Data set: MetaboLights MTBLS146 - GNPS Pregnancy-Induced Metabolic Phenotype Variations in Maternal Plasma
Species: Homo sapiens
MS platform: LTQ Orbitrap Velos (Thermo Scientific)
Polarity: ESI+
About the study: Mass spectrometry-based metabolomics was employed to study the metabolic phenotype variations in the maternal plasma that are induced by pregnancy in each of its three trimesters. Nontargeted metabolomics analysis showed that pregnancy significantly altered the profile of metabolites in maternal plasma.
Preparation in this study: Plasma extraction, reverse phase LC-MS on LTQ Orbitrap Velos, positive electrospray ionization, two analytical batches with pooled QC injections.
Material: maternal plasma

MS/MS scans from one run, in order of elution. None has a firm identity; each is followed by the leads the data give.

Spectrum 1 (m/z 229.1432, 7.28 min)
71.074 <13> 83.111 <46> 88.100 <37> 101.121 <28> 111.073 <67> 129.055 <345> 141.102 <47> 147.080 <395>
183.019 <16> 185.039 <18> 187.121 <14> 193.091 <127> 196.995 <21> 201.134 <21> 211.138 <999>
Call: C12H21O4+; most likely C12H20O4 as [M+H]+. No structure assigned. Much of the strong signal is not assigned to this ion.

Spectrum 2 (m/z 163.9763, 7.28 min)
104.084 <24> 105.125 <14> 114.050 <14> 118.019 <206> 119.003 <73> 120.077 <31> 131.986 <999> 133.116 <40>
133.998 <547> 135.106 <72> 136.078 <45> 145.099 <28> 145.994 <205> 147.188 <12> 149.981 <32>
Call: Reads as inorganic or metal-containing ion. A better scan would help confirm this.

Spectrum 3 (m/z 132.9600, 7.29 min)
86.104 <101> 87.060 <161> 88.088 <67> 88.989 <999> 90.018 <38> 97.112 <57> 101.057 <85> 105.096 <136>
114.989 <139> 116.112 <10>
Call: Reads as inorganic or metal-containing ion. A better scan would help confirm this.
